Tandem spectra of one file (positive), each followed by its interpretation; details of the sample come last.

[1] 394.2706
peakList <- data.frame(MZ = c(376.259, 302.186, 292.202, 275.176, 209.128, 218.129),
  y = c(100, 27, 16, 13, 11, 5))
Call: Ion C21H36N3O4+, likely [M+H]+ of C21H35N3O4; structure open. RT = 577 s.
Peak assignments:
209.128 C11H17N2O2+
218.129 C12H16N3O+
275.176 C16H23N2O2+
292.202 C16H26N3O2+
376.259 C21H34N3O3+ (loss of H2O)
Ranked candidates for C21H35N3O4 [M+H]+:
CC(C)(C)C(=O)NCC1OC(Cc2cc(CN3CCCCC3)on2)CCC1O (in silico) (10%)
not listed (90%)

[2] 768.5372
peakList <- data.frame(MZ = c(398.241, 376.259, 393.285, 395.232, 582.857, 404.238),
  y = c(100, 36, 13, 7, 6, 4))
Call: Best ion formula, uncertain: C42H70N7O6+. Another ion of the same compound would help confirm this. RT = 577 s

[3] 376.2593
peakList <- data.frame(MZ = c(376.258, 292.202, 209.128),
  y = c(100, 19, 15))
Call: Tentatively CC(C)(C)C(=O)Nc1cc(NC(=O)C(C)(C)C)cc(NC(=O)C(C)(C)C)c1 (C21H33N3O3, [M+H]+). RT = 585 s.
Peak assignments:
209.128 C11H17N2O2+
292.202 C16H26N3O2+ (loss of C5H8O)
376.258 C21H34N3O3+ precursor
Ranked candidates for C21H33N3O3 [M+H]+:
CC(C)(C)C(=O)Nc1cc(NC(=O)C(C)(C)C)cc(NC(=O)C(C)(C)C)c1 (53%)
N-[3,5-bis(3-methylbutanoylamino)phenyl]-3-methylbutanamide, CC(C)CC(=O)Nc1cc(NC(=O)CC(C)C)cc(NC(=O)CC(C)C)c1 (12%)
not listed (35%)

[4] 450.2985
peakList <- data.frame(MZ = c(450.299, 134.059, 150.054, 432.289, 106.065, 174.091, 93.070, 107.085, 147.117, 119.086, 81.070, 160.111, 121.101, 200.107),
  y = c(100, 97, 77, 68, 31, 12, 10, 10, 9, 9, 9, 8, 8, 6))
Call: Best ion formula, uncertain: C29H40NO3+. RT = 793 s.
Peak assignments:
81.070 C6H9+
93.070 C7H9+
106.065 C7H8N+
107.085 C8H11+
119.086 C9H11+
121.101 C9H13+
134.059 C8H8NO+
147.117 C11H15+
150.054 C8H8NO2+
160.111 C11H14N+
174.091 C11H12NO+
200.107 C13H14NO+
432.289 C29H38NO2+ (loss of H2O)
450.299 C29H40NO3+ precursor

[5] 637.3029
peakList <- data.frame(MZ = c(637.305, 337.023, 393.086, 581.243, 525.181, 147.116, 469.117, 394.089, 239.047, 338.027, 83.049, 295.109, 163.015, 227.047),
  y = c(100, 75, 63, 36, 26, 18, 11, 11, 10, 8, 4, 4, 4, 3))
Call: Best ion formula, uncertain: C33H51O8P2+. A better scan would help confirm this. RT = 952 s.
Peak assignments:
83.049 C5H7O+
147.116 C11H15+
163.015 C5H8O4P+
393.086 C15H23O8P2+
469.117 C21H27O8P2+
525.181 C25H35O8P2+
581.243 C29H43O8P2+ (loss of C4H8)
637.305 C33H51O8P2+ precursor

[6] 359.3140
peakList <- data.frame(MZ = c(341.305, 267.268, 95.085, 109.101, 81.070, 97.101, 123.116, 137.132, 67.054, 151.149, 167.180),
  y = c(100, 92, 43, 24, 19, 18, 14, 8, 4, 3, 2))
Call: Likely the lipid MG 18:0 (C21H42O4, [M+H]+). RT = 981 s.
Peak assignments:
81.070 C6H9+
95.085 C7H11+
97.101 C7H13+
109.101 C8H13+
123.116 C9H15+
137.132 C10H17+
267.268 C18H35O+ (loss of C3H8O3)
341.305 C21H41O3+ (loss of H2O)

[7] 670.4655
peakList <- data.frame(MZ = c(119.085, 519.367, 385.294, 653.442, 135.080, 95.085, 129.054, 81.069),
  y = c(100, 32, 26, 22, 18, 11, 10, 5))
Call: Best ion formula, uncertain: C40H64NO7+. RT = 1157 s.
Peak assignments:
81.069 C6H9+
95.085 C7H11+
119.085 C9H11+
129.054 C6H9O3+
135.080 C9H11O+
385.294 C22H41O5+
519.367 C31H51O6+
653.442 C40H61O7+ (loss of NH3)
Ranked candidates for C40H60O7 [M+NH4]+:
CCCCCCCCCCCCCCCC(=O)OCC(O)C1OC(c2ccc(C)c(C)c2)OC2COC(c3ccc(C)c(C)c3)OC21 (in silico) (11%)
CCCCCCCCCCCCCCCC(=O)OC(CO)C1OC(c2ccc(C)c(C)c2)OC2COC(c3ccc(C)c(C)c3)OC21 (in silico) (3%)
not listed (86%)

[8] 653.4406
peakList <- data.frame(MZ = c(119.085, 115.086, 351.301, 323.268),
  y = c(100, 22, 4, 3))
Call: Best ion formula, uncertain: C40H61O7+. Another ion of the same compound would help confirm this. RT = 1171 s.
Peak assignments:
119.085 C9H11+
351.301 C26H39+

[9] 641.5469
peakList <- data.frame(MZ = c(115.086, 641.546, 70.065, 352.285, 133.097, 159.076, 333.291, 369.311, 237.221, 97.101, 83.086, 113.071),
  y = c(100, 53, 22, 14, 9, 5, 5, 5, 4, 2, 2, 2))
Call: Ion C37H73N2O6+, likely [M+H]+ of C37H72N2O6; structure open. Likely class: Carboxylic acids and derivatives. RT = 1212 s.
Peak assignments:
70.065 C4H8N+
115.086 C5H11N2O+
133.097 C5H13N2O2+
159.076 C6H11N2O3+
333.291 C21H37N2O+
352.285 C21H38NO3+
369.311 C21H41N2O3+
641.546 C37H73N2O6+ precursor

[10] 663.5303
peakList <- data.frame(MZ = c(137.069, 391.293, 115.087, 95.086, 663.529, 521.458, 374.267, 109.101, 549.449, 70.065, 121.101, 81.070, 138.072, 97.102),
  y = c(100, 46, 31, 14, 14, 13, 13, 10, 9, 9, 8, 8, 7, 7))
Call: Ion C37H72N2NaO6+, likely [M+Na]+ of C37H72N2O6; structure open. Likely class: Carboxylic acids and derivatives. Another ion of the same compound would help confirm this. RT = 1273 s.
Peak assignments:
70.065 C4H8N+
81.070 C6H9+
95.086 C7H11+
97.102 C7H13+
109.101 C8H13+
115.087 C5H11N2O+
121.101 C9H13+
137.069 C5H10N2NaO+
374.267 C21H37NNaO3+
391.293 C21H40N2NaO3+
663.529 C37H72N2NaO6+ precursor

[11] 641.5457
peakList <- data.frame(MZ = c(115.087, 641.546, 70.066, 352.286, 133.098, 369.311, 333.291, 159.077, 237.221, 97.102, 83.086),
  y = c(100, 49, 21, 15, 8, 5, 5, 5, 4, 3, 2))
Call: Ion C37H73N2O6+, likely [M+H]+ of C37H72N2O6; structure open. Likely class: Carboxylic acids and derivatives. RT = 1276 s.
Peak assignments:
70.066 C4H8N+
115.087 C5H11N2O+
133.098 C5H13N2O2+
159.077 C6H11N2O3+
333.291 C21H37N2O+
352.286 C21H38NO3+
369.311 C21H41N2O3+
641.546 C37H73N2O6+ precursor

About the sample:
Sample origin: Burkholderia multivorans
Acquired on: impact II
Preparation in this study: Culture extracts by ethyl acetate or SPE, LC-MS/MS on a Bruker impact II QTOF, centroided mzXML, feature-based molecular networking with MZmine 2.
Medium: LB
Treatment: untreated control
Strain: CF1
Time: 24 h
Extract: ethyl acetate
Study: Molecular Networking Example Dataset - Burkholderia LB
